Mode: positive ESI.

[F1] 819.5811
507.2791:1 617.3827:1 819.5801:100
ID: Ion C42H84NaO13+, likely [M+Na]+ of C42H84O13; structure open. This ion alone may not settle the call. (p = 0.76). Eluted at 22.5 min.
Peak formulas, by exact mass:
  507.2791 C22H44NaO11+
  617.3827 C30H58NaO11+
  819.5801 C42H84NaO13+ (precursor)

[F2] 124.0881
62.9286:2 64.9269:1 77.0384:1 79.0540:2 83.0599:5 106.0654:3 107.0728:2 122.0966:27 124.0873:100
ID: Ion formula probably C6H10N3+. A better scan would help confirm this. Eluted at 21.7 min.

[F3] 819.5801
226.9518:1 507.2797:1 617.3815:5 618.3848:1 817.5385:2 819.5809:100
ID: Ion C42H84NaO13+, likely [M+Na]+ of C42H84O13; structure open. This ion alone may not settle the call. (p = 0.76). Eluted at 22.4 min.
Peak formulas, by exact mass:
  507.2797 C22H44NaO11+
  617.3815 C30H58NaO11+
  819.5809 C42H84NaO13+ (precursor)

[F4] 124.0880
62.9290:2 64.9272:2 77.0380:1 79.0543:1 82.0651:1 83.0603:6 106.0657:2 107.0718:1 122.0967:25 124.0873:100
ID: Ion formula probably C6H10N3+. Eluted at 22.1 min.

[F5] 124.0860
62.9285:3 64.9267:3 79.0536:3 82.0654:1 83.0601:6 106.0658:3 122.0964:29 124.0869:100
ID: Ion formula probably C6H10N3+. Eluted at 22.2 min.

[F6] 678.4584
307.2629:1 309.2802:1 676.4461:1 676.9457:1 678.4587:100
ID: Ion formula probably C39H60N5O5+. A better scan would help confirm this. (p = 0.70). Eluted at 23.3 min.
Peak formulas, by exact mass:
  307.2629 C20H35O2+
  309.2802 C20H37O2+
  678.4587 C39H60N5O5+ (precursor)

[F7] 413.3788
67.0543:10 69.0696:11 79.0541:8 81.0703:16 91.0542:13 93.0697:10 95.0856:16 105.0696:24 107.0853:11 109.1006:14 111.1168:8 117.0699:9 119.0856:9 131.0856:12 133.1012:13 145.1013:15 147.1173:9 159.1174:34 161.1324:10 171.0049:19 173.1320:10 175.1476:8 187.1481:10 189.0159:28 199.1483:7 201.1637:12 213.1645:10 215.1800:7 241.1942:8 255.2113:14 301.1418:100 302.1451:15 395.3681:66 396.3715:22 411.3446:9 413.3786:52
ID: Losses from the precursor: H2O to 395.3681. Low-mass fragments fit 159.1174 C12H15+, 147.1173 C11H15+, 111.1168 C8H15+, 81.0703 C6H9+, 69.0696 C5H9+. Eluted at 20.8 min.

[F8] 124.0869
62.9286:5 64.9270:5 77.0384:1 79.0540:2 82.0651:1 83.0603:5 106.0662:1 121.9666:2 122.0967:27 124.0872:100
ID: Ion formula probably C6H10N3+. The call may need more than this one scan. Eluted at 22.9 min.

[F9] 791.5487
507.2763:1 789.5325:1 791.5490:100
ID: The ion is C40H80NaO13+. This ion alone may not settle the call. Eluted at 21.1 min.

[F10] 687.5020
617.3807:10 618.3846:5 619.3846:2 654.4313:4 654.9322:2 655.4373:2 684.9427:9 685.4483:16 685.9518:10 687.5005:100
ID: Likely inorganic or metal-containing ion. (p = 0.80). Eluted at 22.2 min.

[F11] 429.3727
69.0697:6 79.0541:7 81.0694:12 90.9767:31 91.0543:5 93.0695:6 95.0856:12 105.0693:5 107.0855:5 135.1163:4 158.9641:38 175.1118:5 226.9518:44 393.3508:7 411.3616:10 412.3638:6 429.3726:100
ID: Ion formula probably C29H49O2+. Eluted at 21.9 min.

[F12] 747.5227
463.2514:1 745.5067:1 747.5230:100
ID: The ion is C38H76NaO12+. This ion alone may not settle the call. Eluted at 21.1 min.

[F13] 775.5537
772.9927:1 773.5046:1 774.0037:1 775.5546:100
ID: Ion formula probably C40H80NaO12+. This ion alone may not settle the call. Eluted at 22.4 min.

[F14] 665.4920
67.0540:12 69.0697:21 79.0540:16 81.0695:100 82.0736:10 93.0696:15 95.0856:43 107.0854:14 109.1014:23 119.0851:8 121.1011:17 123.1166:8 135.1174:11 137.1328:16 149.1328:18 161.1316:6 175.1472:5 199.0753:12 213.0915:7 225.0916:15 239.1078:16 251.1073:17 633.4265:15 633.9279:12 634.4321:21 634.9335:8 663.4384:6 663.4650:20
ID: Low-mass fragments fit 149.1328 C11H17+, 135.1174 C10H15+, 69.0697 C5H9+. Eluted at 23.3 min.

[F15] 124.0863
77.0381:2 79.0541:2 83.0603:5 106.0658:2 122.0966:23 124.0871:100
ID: Ion C6H10N3+, likely [M+H]+ of C6H9N3; structure open. Eluted at 20.7 min.

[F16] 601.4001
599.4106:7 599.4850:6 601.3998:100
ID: Ion formula probably C41H54NaO2+. This ion alone may not settle the call. Eluted at 23.0 min.

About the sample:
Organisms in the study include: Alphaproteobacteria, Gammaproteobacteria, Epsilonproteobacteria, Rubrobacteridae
Instrument: maXis
Sample: extract: acetone extract of biomass; method: C18 reversed phase, positive ESI, maXis QToF; material: bacterial cells
Project: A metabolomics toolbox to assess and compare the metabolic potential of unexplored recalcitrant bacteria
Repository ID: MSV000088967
